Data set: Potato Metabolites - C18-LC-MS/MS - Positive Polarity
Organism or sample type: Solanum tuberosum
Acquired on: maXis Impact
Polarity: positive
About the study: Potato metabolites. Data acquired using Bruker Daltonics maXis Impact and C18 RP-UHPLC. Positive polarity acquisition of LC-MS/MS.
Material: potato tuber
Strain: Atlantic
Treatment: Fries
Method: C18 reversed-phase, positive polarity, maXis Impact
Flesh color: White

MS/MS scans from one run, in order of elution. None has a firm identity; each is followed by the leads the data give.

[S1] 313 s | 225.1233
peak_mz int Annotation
136.111 100 C9H14N+
121.087 24 C8H11N+•
80.053 16
182.117 15 C10H16NO2+
108.046 14
137.111 13
208.100 13
122.090 11
108.080 11 C7H10N+
94.066 10 C6H8N+
ID: C11H17N2O3+; most likely C11H16N2O3 as [M+H]+. No structure assigned. Confidence 0.85.
Possible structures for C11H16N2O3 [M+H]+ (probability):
  34% Butalbital, C=CCC1(CC(C)C)C(=O)NC(=O)NC1=O
  9% Talbutal, C=CCC1(C(C)CC)C(=O)NC(=O)NC1=O
  5% Vinbarbital, CCC=C(C)C1(CC)C(=O)NC(=O)NC1=O
  52% something else

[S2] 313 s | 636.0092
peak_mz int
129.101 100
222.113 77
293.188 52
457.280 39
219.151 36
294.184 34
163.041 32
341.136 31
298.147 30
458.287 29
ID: Formula: undetermined. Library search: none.

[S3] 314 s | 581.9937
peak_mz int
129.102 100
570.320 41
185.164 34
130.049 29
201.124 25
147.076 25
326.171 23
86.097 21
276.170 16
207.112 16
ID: Low-mass fragments fit 130.049 C5H8NO3+, 86.097 C5H12N+. Often a marker: 86.097 (leucine or isoleucine immonium); isomers are possible. Formula: undetermined. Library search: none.

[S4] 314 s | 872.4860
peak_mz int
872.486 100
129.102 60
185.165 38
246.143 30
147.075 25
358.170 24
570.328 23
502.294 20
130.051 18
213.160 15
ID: Low-mass fragments fit 147.075 C5H11N2O3+. Formula: undetermined. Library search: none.

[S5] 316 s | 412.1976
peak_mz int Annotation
353.150 100 C20H21N2O4+
412.199 68 precursor
307.143 42 C19H19N2O2+
210.091 38 C14H12NO+
352.167 28 C20H22N3O3+
308.148 20
162.090 16 C10H12NO+
262.103 16
134.095 16 C9H12N+
205.100 16 C16H13+
ID: C21H26N5O4+; most likely C21H25N5O4 as [M+H]+. No structure assigned. Confidence 0.78.

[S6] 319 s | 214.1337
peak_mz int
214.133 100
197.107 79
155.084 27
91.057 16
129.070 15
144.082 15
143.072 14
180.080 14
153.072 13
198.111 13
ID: Best ion formula, uncertain: C13H16N3+. A better scan would help confirm this.

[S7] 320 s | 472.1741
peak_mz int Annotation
197.062 100 C10H13O2S+
130.050 96 C5H8NO3+
167.016 42 C8H7O2S+
240.106 41
163.075 37 C10H11O2+
223.078 27 C12H15O2S+
164.081 24 C8H10N3O+
198.066 19
112.040 16 C5H6NO2+
397.142 15 C18H25N2O6S+
ID: Tentatively CC(C)(C)c1cc(O)c(SCC(NC(=O)CCC(N)C(=O)O)C(=O)NCC(=O)O)cc1O or a related isomer (C20H29N3O8S, [M+H]+). Confidence 0.51.
Possible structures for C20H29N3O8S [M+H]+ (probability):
  12% CC(C)(C)c1cc(O)c(SCC(NC(=O)CCC(N)C(=O)O)C(=O)NCC(=O)O)cc1O
  88% something else

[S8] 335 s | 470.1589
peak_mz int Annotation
182.026 100 C8H8NO2S+
238.089 93 C12H16NO2S+
192.101 62 C11H14NO2+
395.126 27 C18H23N2O6S+
239.093 21
204.102 15 C12H14NO2+
304.096 14
84.046 14 C4H6NO+
341.116 14 C15H21N2O5S+
193.102 14
ID: C20H28N3O8S+; most likely C20H27N3O8S as [M+H]+. No structure assigned. Confidence 0.76.

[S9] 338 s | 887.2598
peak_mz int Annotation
271.060 100 C15H11O5+
272.063 18
885.505 17
884.501 17
433.108 16 C28H17O5+
725.204 14 C36H37O16+
726.205 9
887.256 5 precursor
434.114 4
250.097 4
ID: C42H47O21+; most likely C42H47O21 as [M]+. No structure assigned. Confidence 0.87.
Possible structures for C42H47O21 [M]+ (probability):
  46% Pelargonidin 3-(4'''-p-coumarylrutinoside)-5-glucoside, CC1OC(OCC2OC(Oc3cc4c(OC5OC(CO)C(O)C(O)C5O)cc(O)cc4[o+]c3-c3ccc(O)cc3)C(O)C(O)C2O)C(O)C(O)C1OC(=O)C=Cc1ccc(O)cc1
  54% something else

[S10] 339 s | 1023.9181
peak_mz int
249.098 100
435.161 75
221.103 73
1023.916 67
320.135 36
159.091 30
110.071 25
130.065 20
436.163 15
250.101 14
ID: Low-mass fragments fit 159.091 C10H11N2+, 130.065 C9H8N+. Often a marker: 159.091 (tryptophan immonium), 130.065 (indole methylene); isomers are possible. Formula: undetermined. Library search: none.

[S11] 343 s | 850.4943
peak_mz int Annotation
850.491 100 precursor
315.195 84 C20H27O3+
297.185 72 C20H25O2+
233.153 50 C15H21O2+
287.199 41 C19H27O2+
279.170 33
325.116 23 C15H19NO7+•
269.189 23 C19H25O+
110.073 21
333.210 21 C23H27NO+•
ID: Best ion formula, uncertain: C45H72NO14+. Confidence 0.60.

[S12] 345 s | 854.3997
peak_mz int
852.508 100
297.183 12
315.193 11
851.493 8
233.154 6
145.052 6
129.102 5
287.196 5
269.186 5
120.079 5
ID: Best ion formula, uncertain: C38H64NO20+. A better scan would help confirm this. Some main peaks are unassigned, so the spectrum may be mixed.

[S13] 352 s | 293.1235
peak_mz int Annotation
111.044 100 C6H7O2+
85.028 80 C4H5O2+
123.043 28 C7H7O2+
153.054 27 C8H9O3+
125.058 20
137.023 20 C7H5O3+
137.061 20 C8H9O2+
127.041 19
83.053 18
122.097 18
ID: Best ion formula, uncertain: C12H21O8+. Confidence 0.80.

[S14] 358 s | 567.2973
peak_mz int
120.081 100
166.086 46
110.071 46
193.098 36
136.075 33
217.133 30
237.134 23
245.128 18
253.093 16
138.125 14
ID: Low-mass fragments fit 120.081 C8H10N+. Often a marker: 120.081 (phenylalanine immonium); isomers are possible. Formula: undetermined. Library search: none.

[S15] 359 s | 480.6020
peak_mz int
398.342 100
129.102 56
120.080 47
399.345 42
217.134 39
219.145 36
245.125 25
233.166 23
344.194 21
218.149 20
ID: Formula: undetermined. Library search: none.
